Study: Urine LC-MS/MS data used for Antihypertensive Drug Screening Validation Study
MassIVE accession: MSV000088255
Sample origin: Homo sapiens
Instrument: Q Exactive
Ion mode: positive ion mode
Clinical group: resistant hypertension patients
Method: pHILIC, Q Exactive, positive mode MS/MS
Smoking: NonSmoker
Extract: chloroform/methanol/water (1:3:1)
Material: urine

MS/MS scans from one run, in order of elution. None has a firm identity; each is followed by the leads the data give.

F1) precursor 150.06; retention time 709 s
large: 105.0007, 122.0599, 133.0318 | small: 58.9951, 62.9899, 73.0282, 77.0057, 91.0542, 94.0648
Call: Small ions: 73.0282 C3H5O2+.

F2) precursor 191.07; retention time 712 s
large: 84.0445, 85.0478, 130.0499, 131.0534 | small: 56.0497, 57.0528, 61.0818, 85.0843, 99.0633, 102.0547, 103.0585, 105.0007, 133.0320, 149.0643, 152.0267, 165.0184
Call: Small ions: 84.0445 C4H6NO+, 56.0497 C3H6N+. Possible markers: 84.0445 (glutamate or glutamine fragment).

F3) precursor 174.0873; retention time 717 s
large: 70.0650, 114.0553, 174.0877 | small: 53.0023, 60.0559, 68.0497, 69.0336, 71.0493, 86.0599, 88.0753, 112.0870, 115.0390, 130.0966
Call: Small ions: 114.0553 C5H8NO2+, 71.0493 C4H7O+, 70.0650 C4H8N+, 68.0497 C4H6N+. Possible markers: 70.0650 (proline immonium).

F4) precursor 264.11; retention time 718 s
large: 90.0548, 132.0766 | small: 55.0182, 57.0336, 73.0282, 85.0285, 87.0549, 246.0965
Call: Small ions: 90.0548 C3H8NO2+.

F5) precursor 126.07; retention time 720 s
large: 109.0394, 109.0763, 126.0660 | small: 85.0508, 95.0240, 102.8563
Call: No confident match or formula.

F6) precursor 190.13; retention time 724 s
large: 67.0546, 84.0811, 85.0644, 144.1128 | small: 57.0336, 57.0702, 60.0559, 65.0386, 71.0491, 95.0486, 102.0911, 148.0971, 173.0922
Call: Small ions: 144.1128 C6H14N3O+, 84.0811 C5H10N+, 67.0546 C5H7+, 57.0702 C4H9+. Possible markers: 84.0811 (lysine or pipecolate immonium).

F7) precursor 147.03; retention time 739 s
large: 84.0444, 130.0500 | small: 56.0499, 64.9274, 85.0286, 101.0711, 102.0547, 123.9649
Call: Small ions: 84.0444 C4H6NO+. Possible markers: 84.0444 (glutamate or glutamine fragment).

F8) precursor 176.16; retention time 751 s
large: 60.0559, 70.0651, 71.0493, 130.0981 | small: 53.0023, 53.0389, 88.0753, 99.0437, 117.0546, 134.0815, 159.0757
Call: Unassigned.

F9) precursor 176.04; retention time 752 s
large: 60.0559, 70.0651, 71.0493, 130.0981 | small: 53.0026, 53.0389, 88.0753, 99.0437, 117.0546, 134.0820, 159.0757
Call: Unassigned.

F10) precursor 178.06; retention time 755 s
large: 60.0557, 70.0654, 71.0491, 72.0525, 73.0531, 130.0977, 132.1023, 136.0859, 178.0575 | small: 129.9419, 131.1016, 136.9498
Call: Small ions: 71.0491 C4H7O+, 70.0654 C4H8N+. Possible markers: 70.0654 (proline immonium).

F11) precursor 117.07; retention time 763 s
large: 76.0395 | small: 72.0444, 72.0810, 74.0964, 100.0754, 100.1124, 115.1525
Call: Unknown.

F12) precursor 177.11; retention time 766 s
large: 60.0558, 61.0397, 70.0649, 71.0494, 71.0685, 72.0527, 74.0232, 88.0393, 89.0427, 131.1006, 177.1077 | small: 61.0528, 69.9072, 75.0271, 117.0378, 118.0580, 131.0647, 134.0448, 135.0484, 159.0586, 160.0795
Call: Small ions: 70.0649 C4H8N+. Possible markers: 70.0649 (proline immonium).

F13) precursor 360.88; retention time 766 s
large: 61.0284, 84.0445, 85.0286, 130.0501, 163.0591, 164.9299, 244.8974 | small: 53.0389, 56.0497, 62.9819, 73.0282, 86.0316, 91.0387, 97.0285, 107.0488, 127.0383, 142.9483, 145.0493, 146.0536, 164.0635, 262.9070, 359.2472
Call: Small ions: 130.0501 C5H8NO3+, 107.0488 C7H7O+, 97.0285 C5H5O2+, 91.0387 C3H7O3+, 85.0286 C4H5O2+, 84.0445 C4H6NO+, 61.0284 C2H5O2+. Possible markers: 84.0445 (glutamate or glutamine fragment).

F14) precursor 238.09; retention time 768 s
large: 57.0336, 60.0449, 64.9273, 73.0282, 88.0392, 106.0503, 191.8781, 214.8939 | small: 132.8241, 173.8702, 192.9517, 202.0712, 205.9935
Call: Small ions: 88.0392 C3H6NO2+, 73.0282 C3H5O2+, 60.0449 C2H6NO+, 57.0336 C3H5O+.

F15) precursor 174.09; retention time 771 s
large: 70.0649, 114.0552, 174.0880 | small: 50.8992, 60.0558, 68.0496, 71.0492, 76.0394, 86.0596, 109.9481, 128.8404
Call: Small ions: 86.0596 C4H8NO+, 71.0492 C4H7O+, 70.0649 C4H8N+, 68.0496 C4H6N+. Possible markers: 70.0649 (proline immonium).

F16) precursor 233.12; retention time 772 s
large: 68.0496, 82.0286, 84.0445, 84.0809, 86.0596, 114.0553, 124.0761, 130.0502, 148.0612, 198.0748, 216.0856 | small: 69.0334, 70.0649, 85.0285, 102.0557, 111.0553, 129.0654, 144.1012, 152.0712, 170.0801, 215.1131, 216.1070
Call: Small ions: 85.0285 C4H5O2+, 69.0334 C4H5O+.

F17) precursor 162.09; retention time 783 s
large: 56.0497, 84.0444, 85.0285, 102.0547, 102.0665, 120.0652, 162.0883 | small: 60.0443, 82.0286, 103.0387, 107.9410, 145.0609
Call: Small ions: 103.0387 C4H7O3+, 84.0444 C4H6NO+, 82.0286 C4H4NO+, 60.0443 C2H6NO+, 56.0497 C3H6N+. Possible markers: 84.0444 (glutamate or glutamine fragment).

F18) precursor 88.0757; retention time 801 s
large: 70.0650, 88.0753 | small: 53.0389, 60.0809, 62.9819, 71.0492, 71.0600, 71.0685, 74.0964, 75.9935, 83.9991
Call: Small ions: 71.0492 C4H7O+, 70.0650 C4H8N+. Possible markers: 70.0650 (proline immonium).

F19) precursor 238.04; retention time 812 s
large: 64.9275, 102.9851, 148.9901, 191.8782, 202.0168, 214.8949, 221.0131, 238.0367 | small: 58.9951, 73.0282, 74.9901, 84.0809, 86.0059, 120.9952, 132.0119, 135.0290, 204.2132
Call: Small ions: 84.0809 C5H10N+.

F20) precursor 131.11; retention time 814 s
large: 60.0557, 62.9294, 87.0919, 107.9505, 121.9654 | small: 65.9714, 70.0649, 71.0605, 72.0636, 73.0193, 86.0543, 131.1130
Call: Unassigned.

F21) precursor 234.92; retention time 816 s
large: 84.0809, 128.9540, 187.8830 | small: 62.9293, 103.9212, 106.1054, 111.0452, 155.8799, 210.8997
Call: Reads as inorganic or metal-containing ion.

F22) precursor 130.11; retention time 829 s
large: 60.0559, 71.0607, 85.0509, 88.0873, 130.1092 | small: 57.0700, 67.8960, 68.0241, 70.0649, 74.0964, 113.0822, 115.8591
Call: Small ions: 113.0822 C4H9N4+, 88.0873 C3H10N3+, 71.0607 C3H7N2+.
